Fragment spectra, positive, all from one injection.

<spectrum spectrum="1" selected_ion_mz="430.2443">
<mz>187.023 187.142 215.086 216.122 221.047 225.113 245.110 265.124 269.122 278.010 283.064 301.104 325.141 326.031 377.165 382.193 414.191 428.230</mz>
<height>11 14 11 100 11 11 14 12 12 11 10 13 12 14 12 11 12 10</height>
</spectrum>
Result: Best ion formula, uncertain: C21H36NO8+. This scan alone may not settle the call. Observed at 198 s.

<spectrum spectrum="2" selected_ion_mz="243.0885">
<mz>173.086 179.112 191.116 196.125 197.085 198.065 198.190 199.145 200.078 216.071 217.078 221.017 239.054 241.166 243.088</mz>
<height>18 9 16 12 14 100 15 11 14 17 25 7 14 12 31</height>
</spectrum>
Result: Best ion formula, uncertain: C12H11N4O2+. This scan alone may not settle the call. Much of the strong signal is not assigned to this ion. Observed at 208 s.

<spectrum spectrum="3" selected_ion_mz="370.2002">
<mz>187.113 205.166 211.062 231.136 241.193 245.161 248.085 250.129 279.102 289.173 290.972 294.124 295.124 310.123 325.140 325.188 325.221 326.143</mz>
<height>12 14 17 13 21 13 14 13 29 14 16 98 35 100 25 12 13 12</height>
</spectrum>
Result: Best ion formula, uncertain: C22H28NO4+. Much of the strong signal is not assigned to this ion. Observed at 218 s.

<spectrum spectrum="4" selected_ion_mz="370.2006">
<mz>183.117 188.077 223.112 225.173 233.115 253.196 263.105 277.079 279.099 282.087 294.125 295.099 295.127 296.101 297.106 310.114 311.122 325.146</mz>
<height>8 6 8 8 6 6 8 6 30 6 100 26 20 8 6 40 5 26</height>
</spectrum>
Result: Ion formula C22H28NO4+; adduct and structure open. Observed at 220 s.

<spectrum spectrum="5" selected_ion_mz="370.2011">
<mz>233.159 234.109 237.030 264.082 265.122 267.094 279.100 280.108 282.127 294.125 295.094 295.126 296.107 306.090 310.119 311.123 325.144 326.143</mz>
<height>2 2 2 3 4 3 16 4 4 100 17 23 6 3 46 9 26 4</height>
<ann>"" "" "" "" "" "" "" "" "C21H16N+ (loss of CH12O4)" "C19H18O3+•" "" "" "" "" "C19H18O4+•" "" "C20H21O4+ (loss of C2H7N)" ""</ann>
</spectrum>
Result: Ion formula C22H28NO4+; adduct and structure open. This scan alone may not settle the call. Observed at 221 s.

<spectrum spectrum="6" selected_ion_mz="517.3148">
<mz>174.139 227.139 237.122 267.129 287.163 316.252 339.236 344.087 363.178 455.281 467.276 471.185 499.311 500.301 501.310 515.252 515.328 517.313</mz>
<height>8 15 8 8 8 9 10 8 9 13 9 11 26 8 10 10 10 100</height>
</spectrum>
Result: Best ion formula, uncertain: C30H45O7+. This spectrum alone may not be enough to confirm it. Observed at 231 s.

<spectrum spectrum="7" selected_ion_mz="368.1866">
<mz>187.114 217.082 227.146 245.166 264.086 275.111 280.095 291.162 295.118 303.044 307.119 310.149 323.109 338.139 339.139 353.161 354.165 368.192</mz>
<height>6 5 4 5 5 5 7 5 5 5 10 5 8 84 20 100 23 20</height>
<ann>"" "" "" "" "" "" "" "" "" "" "" "" "" "C20H20NO4+ (loss of C2H6)" "" "C21H23NO4+•" "" ""</ann>
</spectrum>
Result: Best ion formula, uncertain: C22H26NO4+. Observed at 235 s.
Structure candidates for C22H25NO4 [M+H]+, most likely first: COc1cc2c(C)c3c4c(cc(OC)c(OC)c4c2cc1OC)CCN3C, p=0.31; not listed, p=0.69

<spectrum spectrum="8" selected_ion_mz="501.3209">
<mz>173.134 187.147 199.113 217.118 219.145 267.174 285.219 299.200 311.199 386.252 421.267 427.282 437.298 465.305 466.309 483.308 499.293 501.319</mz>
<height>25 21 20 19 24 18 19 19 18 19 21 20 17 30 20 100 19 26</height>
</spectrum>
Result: Ion formula C30H45O6+; adduct and structure open. Observed at 263 s.

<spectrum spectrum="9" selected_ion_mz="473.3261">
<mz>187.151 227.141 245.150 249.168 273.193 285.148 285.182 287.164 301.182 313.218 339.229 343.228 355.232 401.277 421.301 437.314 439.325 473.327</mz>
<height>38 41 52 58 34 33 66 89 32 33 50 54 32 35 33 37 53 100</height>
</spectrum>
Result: Ion formula C29H45O5+; adduct and structure open. This scan alone may not settle the call. Observed at 266 s.

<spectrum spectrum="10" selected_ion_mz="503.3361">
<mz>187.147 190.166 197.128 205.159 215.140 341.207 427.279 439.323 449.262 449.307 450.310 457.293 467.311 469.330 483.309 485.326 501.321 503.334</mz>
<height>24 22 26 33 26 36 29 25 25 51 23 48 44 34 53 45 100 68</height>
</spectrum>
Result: Ion formula C30H47O6+; adduct and structure open. Observed at 269 s.

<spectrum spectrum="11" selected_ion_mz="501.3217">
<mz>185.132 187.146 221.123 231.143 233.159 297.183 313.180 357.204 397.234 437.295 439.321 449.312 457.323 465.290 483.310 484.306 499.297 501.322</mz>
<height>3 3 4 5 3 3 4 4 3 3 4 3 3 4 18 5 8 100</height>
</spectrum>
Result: Best ion formula, uncertain: C30H45O6+. This scan alone may not settle the call. Observed at 272 s.

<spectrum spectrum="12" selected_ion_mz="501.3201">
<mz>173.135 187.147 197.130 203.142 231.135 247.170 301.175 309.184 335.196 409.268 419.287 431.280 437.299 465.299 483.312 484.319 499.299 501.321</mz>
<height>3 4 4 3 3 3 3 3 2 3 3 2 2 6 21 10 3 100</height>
<ann>"" "C14H19+" "" "C14H19O+" "" "C16H23O2+" "" "C21H25O2+" "" "" "" "C26H39O5+ (loss of C4H6O)" "" "C30H41O4+ (loss of 2 H2O)" "C30H43O5+ (loss of H2O)" "C30H44O5+•" "" "precursor"</ann>
</spectrum>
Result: Best ion formula, uncertain: C30H45O6+. Observed at 273 s.
Structure candidates for C30H44O6 [M+H]+, most likely first: 3,19-Dihydroxy-6,23-dioxo-12-ursen-28-oic acid, CC1CCC2(C(=O)O)CCC3(C)C(=CCC4C5(C)CCC(O)C(C)(C=O)C5C(=O)CC43C)C2C1(C)O, p=0.15; not listed, p=0.85

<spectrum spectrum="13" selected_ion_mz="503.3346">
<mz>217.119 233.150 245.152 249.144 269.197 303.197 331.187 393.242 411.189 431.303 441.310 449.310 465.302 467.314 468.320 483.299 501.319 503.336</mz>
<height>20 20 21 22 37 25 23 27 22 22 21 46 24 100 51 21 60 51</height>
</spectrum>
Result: Ion formula C30H47O6+; adduct and structure open. This scan alone may not settle the call. Much of the strong signal is not assigned to this ion. Observed at 279 s.

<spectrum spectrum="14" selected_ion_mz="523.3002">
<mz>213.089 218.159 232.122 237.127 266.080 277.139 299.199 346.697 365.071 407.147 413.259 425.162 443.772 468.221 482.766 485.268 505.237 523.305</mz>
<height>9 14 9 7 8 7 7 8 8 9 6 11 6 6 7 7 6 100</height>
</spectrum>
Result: Best ion formula, uncertain: C30H44NaO6+. Another ion of the same compound would help confirm this. Observed at 285 s.

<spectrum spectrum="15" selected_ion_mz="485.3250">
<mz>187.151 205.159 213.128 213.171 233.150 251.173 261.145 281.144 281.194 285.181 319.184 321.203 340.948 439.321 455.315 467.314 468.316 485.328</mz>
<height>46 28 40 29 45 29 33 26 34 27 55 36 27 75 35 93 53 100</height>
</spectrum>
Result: Ion formula C30H45O5+; adduct and structure open. Much of the strong signal is not assigned to this ion. Observed at 287 s.

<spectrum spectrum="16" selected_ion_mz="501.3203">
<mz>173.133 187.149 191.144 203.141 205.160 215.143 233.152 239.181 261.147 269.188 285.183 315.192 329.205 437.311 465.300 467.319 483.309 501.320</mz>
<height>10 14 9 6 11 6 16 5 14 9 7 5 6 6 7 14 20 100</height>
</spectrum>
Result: Ion formula C30H45O6+; adduct and structure open. Observed at 288 s.

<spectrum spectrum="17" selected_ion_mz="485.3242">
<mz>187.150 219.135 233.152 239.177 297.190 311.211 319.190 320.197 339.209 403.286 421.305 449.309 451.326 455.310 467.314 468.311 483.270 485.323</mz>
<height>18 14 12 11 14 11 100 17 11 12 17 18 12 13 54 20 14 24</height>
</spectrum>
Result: Best ion formula, uncertain: C30H45O5+. This scan alone may not settle the call. Observed at 288 s.

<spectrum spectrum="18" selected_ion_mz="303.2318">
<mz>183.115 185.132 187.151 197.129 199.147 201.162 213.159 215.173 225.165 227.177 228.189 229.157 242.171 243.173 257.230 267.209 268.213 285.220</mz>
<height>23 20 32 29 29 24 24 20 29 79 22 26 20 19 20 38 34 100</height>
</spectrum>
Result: Ion formula C20H31O2+; adduct and structure open. Observed at 289 s.

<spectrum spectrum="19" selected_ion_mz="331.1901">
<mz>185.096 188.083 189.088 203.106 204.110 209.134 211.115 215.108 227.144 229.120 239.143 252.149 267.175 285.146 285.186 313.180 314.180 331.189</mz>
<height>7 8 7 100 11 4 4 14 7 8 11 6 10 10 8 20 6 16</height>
<ann>"C13H13O+" "" "" "C13H15O2+" "" "" "" "" "C16H19O+" "" "C17H19O+ (loss of C3H8O3)" "" "C19H23O+ (loss of CH2O2 + H2O)" "" "C19H25O2+ (loss of CH2O2)" "C20H25O3+ (loss of H2O)" "" "precursor"</ann>
</spectrum>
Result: [M+H]+ of C20H26O4; probably 15-Hydroxy-7-oxodehydroabietic acid, CC(C)(O)c1ccc2c(c1)C(=O)CC1C(C)(C(=O)O)CCCC21C or a near isomer. Likely class: Prenol lipids. Observed at 292 s.
Structure candidates for C20H26O4 [M+H]+, most likely first: 15-Hydroxy-7-oxodehydroabietic acid, CC(C)(O)c1ccc2c(c1)C(=O)CC1C(C)(C(=O)O)CCCC21C, p=0.28; not listed, p=0.72

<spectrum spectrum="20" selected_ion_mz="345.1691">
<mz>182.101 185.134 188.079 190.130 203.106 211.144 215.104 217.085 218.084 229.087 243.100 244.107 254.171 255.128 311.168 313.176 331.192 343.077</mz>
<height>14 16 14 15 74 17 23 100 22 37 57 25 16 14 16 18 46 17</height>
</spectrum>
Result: Ion formula C20H25O5+; adduct and structure open. Observed at 293 s.

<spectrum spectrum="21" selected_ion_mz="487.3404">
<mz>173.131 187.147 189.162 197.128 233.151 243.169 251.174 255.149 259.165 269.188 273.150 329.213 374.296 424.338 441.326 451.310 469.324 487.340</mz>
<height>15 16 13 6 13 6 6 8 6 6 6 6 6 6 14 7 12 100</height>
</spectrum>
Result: Best ion formula, uncertain: C30H47O5+. Observed at 298 s.

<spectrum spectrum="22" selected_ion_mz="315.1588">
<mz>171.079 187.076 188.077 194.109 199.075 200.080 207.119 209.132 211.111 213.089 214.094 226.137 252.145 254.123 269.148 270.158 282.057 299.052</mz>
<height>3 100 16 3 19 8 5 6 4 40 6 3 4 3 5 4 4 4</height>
<ann>"" "C12H11O2+" "" "" "C13H11O2+" "" "" "C16H17+" "" "" "" "" "" "" "" "" "" ""</ann>
</spectrum>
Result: Ion C19H23O4+, likely [M+H]+ of C19H22O4; structure open. This scan alone may not settle the call. Observed at 299 s.

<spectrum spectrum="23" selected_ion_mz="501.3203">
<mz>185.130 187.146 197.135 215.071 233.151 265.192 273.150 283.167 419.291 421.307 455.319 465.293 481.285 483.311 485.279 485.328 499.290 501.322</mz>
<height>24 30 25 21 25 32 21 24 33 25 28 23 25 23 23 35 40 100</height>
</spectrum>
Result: Ion formula C30H45O6+; adduct and structure open. This scan alone may not settle the call. Much of the strong signal is not assigned to this ion. Observed at 303 s.

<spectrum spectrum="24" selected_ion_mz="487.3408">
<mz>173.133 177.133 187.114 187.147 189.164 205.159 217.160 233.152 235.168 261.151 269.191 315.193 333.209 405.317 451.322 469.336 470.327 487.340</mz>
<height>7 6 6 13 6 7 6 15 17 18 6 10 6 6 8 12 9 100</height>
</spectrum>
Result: Best ion formula, uncertain: C30H47O5+. This scan alone may not settle the call. Observed at 306 s.

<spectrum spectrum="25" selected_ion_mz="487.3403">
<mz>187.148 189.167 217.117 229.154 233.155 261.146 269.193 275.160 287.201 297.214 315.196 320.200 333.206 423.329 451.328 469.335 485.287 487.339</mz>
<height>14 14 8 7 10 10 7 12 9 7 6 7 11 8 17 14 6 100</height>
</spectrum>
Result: Best ion formula, uncertain: C30H47O5+. Observed at 307 s.

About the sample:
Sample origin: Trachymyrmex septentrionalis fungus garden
MS platform: maXis
Study design: Fungus garden samples from the ant Trachymyrmex septentrionalis were collected at several sites and extracted for untargeted LC-MS/MS. The data serve as a test set for the Network Annotation Propagation tool, with no experimental comparison.
Method: C18 reversed phase, ESI, maXis Q-TOF
Material: fungus garden
Extract: dichloromethane/methanol
Title: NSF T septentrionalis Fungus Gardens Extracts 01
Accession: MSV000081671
